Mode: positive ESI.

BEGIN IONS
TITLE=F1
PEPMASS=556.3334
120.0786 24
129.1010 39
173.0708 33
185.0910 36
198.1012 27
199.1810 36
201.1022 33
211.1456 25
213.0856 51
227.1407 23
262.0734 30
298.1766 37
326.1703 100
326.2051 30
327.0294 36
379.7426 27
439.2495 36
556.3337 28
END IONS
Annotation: No confident match or formula. Eluted at 5.3 min.

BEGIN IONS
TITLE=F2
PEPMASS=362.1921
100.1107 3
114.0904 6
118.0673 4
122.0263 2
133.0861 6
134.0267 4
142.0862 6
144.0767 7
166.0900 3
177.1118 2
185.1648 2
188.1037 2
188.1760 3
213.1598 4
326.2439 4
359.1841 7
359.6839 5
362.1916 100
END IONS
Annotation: Low-mass fragments fit 100.1107 C6H14N+. Eluted at 5.3 min.

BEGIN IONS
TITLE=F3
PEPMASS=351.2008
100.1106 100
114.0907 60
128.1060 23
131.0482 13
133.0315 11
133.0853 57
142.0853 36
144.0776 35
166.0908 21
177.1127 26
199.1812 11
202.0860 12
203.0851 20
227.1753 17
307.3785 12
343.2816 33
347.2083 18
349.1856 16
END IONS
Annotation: Low-mass fragments fit 100.1106 C6H14N+. Eluted at 5.3 min.

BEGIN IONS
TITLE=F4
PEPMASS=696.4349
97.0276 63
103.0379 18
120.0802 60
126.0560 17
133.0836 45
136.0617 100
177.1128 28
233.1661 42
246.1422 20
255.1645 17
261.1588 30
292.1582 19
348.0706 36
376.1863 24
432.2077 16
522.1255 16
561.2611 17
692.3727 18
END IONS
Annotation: Tentative composition C30H66NO16+. A better scan would help confirm this. Eluted at 5.4 min.

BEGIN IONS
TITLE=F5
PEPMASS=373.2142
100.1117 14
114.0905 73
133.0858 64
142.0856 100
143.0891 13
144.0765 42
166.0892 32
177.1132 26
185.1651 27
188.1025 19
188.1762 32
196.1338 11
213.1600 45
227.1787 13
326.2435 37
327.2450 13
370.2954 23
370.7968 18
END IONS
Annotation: Low-mass fragments fit 100.1117 C6H14N+. Ranked ion formulas (unconfirmed): C18H33N2O4S+ (score 0.09, explains 82%). Eluted at 5.5 min.

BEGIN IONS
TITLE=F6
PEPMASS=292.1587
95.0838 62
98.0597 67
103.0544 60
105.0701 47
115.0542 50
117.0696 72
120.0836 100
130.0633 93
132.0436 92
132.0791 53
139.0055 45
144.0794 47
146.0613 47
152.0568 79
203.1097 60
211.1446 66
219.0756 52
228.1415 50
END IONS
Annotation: Tentative composition C13H26NO4S+. A better scan would help confirm this. (p = 0.70). Eluted at 5.5 min.
Chance of each structure for C13H25NO4S [M+H]+: NC(CCSCCCCCCCCC(=O)O)C(=O)O (in silico) (10%); not listed (90%)
Peaks: m/z 95.0838 C7H11+ (loss of C6H15NO4S); m/z 98.0597 C5H8NO+ (loss of C8H18O3S); m/z 103.0544 C8H7+ (loss of C5H19NO4S); m/z 105.0701 C8H9+ (loss of C5H17NO4S); m/z 115.0542 C9H7+ (loss of C4H19NO4S); m/z 117.0696 C9H9+ (loss of C4H17NO4S); m/z 120.0836 C5H14NS+ (loss of C8H12O4); m/z 130.0633 C9H8N+ (loss of C4H18O4S); m/z 132.0436 C8H6NO+ (loss of C5H20O3S); m/z 132.0791 C9H10N+ (loss of C4H16O4S); m/z 139.0055 C3H7O4S+ (loss of C10H19N); m/z 144.0794 C10H10N+ (loss of C3H16O4S); m/z 146.0613 C6H12NOS+ (loss of C7H14O3); m/z 203.1097 C10H19O2S+ (loss of C3H7NO2); m/z 228.1415 C12H22NOS+ (loss of CH2O2 + H2O)

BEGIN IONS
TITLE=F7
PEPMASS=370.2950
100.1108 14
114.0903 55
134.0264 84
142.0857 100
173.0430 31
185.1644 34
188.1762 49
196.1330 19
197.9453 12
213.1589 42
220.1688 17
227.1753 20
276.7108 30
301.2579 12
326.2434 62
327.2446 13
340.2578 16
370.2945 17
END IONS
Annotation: Tentative composition C21H40NO4+. A better scan would help confirm this. (p = 0.64). Eluted at 5.6 min.
Peaks: m/z 100.1108 C6H14N+; m/z 114.0903 C6H12NO+; m/z 142.0857 C7H12NO2+; m/z 196.1330 C11H18NO2+ (loss of C10H22O2); m/z 370.2945 C21H40NO4+ precursor

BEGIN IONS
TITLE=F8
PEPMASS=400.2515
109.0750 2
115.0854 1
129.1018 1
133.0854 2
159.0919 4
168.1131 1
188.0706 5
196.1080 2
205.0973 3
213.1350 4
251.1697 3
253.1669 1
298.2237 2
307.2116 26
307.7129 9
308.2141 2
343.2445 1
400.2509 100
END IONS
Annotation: Tentative composition C18H34N5O5+. The call may need more than this one scan. (p = 0.52). Eluted at 5.6 min.
Peaks: m/z 109.0750 C6H9N2+; m/z 115.0854 C5H11N2O+; m/z 129.1018 C6H13N2O+; m/z 159.0919 C10H11N2+; m/z 168.1131 C8H14N3O+; m/z 188.0706 C11H10NO2+; m/z 196.1080 C9H14N3O2+; m/z 205.0973 C11H13N2O2+ (loss of C7H21N3O3); m/z 251.1697 C9H23N4O4+ (loss of C9H11NO); m/z 298.2237 C14H28N5O2+ (loss of C4H6O3); m/z 307.2116 C16H27N4O2+ (loss of C2H7NO3); m/z 400.2509 C18H34N5O5+ precursor

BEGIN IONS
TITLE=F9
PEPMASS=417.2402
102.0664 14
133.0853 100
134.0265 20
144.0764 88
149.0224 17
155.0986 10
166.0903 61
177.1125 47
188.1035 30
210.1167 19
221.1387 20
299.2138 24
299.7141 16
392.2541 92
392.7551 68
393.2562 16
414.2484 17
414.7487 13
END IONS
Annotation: Ion C23H33N2O5+, likely [M+H]+ of C23H32N2O5; structure open. Eluted at 5.6 min.

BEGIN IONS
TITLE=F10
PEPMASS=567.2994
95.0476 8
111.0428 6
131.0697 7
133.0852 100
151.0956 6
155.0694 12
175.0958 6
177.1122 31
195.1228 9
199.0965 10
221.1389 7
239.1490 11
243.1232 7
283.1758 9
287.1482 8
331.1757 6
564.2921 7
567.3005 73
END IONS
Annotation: Ranked ion formulas (unconfirmed): C26H47O13+ (score 0.24, explains 92%). Eluted at 5.6 min.

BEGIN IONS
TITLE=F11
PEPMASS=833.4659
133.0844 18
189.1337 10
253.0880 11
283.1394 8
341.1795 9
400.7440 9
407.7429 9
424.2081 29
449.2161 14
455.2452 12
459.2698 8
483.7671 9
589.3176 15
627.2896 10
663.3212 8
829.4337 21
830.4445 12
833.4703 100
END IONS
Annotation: Tentative composition C46H65N4O10+. This ion alone may not settle the call. (p = 0.56). Eluted at 5.7 min.
Peaks: m/z 189.1337 C7H17N4O2+; m/z 253.0880 C9H17O8+; m/z 663.3212 C37H47N2O9+ (loss of C9H18N2O); m/z 833.4703 C46H65N4O10+ precursor

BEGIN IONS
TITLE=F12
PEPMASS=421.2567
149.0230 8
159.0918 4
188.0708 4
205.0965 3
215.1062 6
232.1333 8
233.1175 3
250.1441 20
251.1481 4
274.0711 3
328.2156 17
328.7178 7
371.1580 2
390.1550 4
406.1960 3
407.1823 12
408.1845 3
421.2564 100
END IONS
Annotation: Unassigned. Eluted at 5.7 min.

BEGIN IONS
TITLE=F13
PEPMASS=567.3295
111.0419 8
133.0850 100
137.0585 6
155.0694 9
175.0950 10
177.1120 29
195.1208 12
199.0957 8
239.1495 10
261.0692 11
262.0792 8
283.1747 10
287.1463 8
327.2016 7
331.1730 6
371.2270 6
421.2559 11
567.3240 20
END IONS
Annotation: Ranked ion formulas (unconfirmed): C27H51O12+ (score 0.09, explains 93%). Eluted at 5.7 min.

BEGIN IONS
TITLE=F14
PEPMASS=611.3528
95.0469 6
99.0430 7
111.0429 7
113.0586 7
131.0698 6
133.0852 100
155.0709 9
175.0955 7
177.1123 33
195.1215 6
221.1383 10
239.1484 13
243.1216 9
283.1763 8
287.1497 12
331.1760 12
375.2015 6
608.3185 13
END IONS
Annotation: Ranked ion formulas (unconfirmed): C36H51O8+ (score 0.22, explains 95%); C34H52NaO8+ (score 0.12, explains 95%). Eluted at 5.8 min.

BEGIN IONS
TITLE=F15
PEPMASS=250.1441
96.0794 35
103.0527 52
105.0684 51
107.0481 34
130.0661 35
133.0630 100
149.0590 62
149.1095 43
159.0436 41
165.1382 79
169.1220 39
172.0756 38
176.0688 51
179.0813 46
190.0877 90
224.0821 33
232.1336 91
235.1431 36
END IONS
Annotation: Tentative composition C14H20NO3+. Eluted at 5.8 min.

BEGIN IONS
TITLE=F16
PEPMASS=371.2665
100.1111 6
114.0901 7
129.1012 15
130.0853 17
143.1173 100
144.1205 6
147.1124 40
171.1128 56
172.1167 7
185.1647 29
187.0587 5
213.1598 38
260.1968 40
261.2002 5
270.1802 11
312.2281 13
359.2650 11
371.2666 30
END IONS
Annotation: Tentative composition C23H35N2O2+. A better scan would help confirm this. (p = 0.69). Eluted at 5.8 min.
Peaks: m/z 100.1111 C6H14N+; m/z 114.0901 C6H12NO+; m/z 129.1012 C6H13N2O+; m/z 130.0853 C6H12NO2+; m/z 143.1173 C7H15N2O+; m/z 147.1124 C6H15N2O2+; m/z 171.1128 C8H15N2O2+; m/z 185.1647 C10H21N2O+ (loss of C13H14O); m/z 213.1598 C11H21N2O2+ (loss of C12H14); m/z 260.1968 C17H26NO+ (loss of C6H9NO); m/z 312.2281 C21H30NO+ (loss of C2H5NO); m/z 371.2666 C23H35N2O2+ precursor

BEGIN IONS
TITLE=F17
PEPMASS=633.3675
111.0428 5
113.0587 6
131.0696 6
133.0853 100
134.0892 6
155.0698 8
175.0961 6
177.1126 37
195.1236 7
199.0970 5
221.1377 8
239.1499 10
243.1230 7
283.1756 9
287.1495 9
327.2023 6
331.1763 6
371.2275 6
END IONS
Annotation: Tentative composition C28H57O15+. A better scan would help confirm this. (p = 0.71). Eluted at 5.9 min.
Chance of each structure for C28H56O15 [M+H]+: COC(=O)CCOCCOCCOCCOCCOCCOCCOCCOCCOCCOCCOCCOCCO (27%); CC(=O)OCCOCCOCCOCCOCCOCCOCCOCCOCCOCCOCCOCCOCCO (7%); not listed (66%)
Peaks: m/z 111.0428 C6H7O2+; m/z 113.0587 C6H9O2+; m/z 131.0696 C6H11O3+; m/z 133.0853 C6H13O3+; m/z 155.0698 C8H11O3+; m/z 175.0961 C8H15O4+; m/z 195.1236 C8H19O5+; m/z 199.0970 C10H15O4+; m/z 221.1377 C10H21O5+; m/z 239.1499 C10H23O6+; m/z 243.1230 C12H19O5+; m/z 283.1756 C12H27O7+; m/z 287.1495 C14H23O6+; m/z 327.2023 C14H31O8+; m/z 331.1763 C16H27O7+; m/z 371.2275 C16H35O9+

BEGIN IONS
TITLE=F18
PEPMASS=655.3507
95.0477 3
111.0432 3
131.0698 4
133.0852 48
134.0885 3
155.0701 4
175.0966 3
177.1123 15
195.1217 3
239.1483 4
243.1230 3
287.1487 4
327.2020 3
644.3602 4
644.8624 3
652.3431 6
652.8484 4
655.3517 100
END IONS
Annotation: Ion C30H55O15+, likely [M+H]+ of C30H54O15; structure open. (p = 0.73). Eluted at 5.9 min.
Peaks: m/z 95.0477 C6H7O+; m/z 111.0432 C6H7O2+; m/z 131.0698 C6H11O3+; m/z 133.0852 C6H13O3+; m/z 155.0701 C8H11O3+; m/z 175.0966 C8H15O4+; m/z 195.1217 C8H19O5+; m/z 239.1483 C10H23O6+; m/z 243.1230 C12H19O5+; m/z 287.1487 C14H23O6+; m/z 327.2020 C14H31O8+; m/z 655.3517 C30H55O15+ precursor

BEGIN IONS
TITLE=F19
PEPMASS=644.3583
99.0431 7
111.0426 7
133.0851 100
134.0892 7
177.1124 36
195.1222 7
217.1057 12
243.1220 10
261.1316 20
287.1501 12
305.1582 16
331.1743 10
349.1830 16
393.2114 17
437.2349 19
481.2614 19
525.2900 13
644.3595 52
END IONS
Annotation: Ranked ion formulas (unconfirmed): C32H54NO12+ (score 0.13, explains 97%). Eluted at 5.9 min.

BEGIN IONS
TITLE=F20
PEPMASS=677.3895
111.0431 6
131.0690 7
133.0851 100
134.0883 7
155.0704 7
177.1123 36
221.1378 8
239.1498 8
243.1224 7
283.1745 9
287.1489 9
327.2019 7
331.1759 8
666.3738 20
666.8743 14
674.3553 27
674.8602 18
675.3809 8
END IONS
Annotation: Ranked ion formulas (unconfirmed): C30H61O16+ (score 0.10, explains 68%). Eluted at 5.9 min.

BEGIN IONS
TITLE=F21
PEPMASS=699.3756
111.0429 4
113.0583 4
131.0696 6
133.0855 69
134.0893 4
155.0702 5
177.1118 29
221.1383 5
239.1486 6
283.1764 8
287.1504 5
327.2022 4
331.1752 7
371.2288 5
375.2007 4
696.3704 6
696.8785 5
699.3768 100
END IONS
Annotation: Ranked ion formulas (unconfirmed): C32H59O16+ (score 0.30, explains 87%). Eluted at 5.9 min.

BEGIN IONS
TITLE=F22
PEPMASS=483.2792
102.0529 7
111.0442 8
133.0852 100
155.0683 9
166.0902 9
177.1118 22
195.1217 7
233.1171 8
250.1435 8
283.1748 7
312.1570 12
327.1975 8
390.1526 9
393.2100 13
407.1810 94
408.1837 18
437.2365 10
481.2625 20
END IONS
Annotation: Low-mass fragments fit 102.0529 C4H8NO2+. Eluted at 5.9 min.

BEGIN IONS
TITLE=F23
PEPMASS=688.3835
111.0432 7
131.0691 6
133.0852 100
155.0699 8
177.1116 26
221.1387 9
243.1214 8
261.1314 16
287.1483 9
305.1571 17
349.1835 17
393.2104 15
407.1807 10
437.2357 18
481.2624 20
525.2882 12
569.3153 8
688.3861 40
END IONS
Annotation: Ranked ion formulas (unconfirmed): C34H58NO13+ (score 0.12, explains 97%); C41H54NO8+ (score 0.09, explains 97%). Eluted at 6.0 min.

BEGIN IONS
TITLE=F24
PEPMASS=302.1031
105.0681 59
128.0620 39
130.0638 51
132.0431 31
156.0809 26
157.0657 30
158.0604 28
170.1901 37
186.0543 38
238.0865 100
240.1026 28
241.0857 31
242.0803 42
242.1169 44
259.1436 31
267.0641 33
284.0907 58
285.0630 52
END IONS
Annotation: Losses from the precursor: H2O to 284.0907, H2O + NH3 to 267.0641, C2H4O2 to 242.0803, CH2O2 + H2O to 238.0865. Ranked ion formulas (unconfirmed): C16H16NO5+ (score 0.52, explains 87%); C13H20NO5S+ (score 0.39, explains 87%). If right, neutral C16H15NO5, [M+H]+. Assuming C16H16NO5+: peaks explained: 284.0907 C16H14NO4+, 267.0641 C16H11O4+, 242.0803 C14H12NO3+, 241.0857 C15H13O3+, 240.1026 C15H14NO2+, 238.0865 C15H12NO2+, 186.0543 C11H8NO2+, 158.0604 C10H8NO+, 157.0657 C11H9O+, 156.0809 C11H10N+, 132.0431 C8H6NO+, 130.0638 C9H8N+, 105.0681 C8H9+. Eluted at 6.0 min.

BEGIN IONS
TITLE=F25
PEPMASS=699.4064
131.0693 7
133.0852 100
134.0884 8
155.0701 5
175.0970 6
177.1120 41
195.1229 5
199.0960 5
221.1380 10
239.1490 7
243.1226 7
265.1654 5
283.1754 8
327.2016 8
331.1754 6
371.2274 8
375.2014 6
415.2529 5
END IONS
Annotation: Ranked ion formulas (unconfirmed): C40H59O10+ (score 0.19, explains 95%). Eluted at 6.0 min.

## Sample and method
Organism: Photorhabdus or Xenorhabdus
Mass spectrometer: impact
Preparation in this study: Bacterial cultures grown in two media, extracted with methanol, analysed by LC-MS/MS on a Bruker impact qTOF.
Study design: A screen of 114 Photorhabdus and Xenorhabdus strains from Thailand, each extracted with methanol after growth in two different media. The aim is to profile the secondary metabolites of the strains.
Sample: method: Bruker impact qTOF LC-MS/MS; extract: methanol; material: bacterial culture extract
Data set: PhotoXeno Thai screen
